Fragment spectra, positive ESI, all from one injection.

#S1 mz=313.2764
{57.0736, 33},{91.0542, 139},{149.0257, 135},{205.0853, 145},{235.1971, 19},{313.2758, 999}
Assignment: Best ion formula, uncertain: C19H37O3+. Possibly formed in the source. Eluted at 423 s.

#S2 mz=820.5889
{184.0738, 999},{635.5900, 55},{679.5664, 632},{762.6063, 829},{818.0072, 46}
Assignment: Best ion formula, uncertain: C47H83NO8P+. Eluted at 425 s.

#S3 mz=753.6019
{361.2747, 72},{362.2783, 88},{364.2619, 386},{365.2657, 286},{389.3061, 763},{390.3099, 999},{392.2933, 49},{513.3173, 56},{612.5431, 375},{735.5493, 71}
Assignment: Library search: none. Candidate ion formulas, none certain: C43H81N2O8+ 0.19. Eluted at 427 s.

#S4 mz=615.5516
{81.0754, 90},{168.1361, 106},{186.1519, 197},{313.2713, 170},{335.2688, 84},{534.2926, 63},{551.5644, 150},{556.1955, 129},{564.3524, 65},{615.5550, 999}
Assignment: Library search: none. No confident formula. Eluted at 439 s.

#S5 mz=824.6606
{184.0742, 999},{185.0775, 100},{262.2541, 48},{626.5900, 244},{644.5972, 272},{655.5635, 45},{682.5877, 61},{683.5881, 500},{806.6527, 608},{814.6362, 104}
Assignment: Best ion formula, uncertain: C45H92N3NaO6P+. Another ion of the same compound would help confirm this. (p = 0.53). Eluted at 443 s.
Fragment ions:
  806.6527 C45H90N3NaO5P+ (H2O lost)
  626.5900 C42H76NO2+ (C3H16N2NaO4P lost)
  262.2541 C18H32N+

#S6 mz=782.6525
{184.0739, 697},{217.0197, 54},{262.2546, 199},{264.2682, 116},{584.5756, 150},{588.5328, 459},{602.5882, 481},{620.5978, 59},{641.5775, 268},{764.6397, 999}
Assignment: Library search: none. No confident formula. Precursor loses H2O to 764.6397, C6H12O6 to 602.5882. Eluted at 445 s.

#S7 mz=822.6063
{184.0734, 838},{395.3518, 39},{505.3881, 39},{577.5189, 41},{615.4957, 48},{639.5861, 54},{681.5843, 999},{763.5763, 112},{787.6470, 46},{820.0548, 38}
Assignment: Best ion formula, uncertain: C47H85NO8P+. Likely class: Glycerophospholipids. (p = 0.90). Eluted at 455 s.
Fragment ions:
  681.5843 C45H77O4+ (C2H8NO4P lost)
  639.5861 C40H80O3P+ (C7H5NO5 lost)
  577.5189 C37H69O4+
  184.0734 C5H15NO4P+

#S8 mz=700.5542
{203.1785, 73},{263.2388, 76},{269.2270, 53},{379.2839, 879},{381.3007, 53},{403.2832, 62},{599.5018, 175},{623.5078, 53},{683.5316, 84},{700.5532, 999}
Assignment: Best ion formula, uncertain: C43H74NO6+. Eluted at 462 s.
Fragment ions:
  700.5532 C43H74NO6+ precursor
  623.5078 C41H67O4+ (C2H7NO2 lost)
  381.3007 C23H41O4+
  379.2839 C23H39O4+
  269.2270 C20H29+
  263.2388 C18H31O+

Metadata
Organism listed for the study: Homo sapiens/Rattus norvegicus
Study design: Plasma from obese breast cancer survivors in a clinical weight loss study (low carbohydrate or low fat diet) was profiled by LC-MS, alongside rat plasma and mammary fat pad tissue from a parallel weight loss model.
Method: QTOF positive mode
Dataset: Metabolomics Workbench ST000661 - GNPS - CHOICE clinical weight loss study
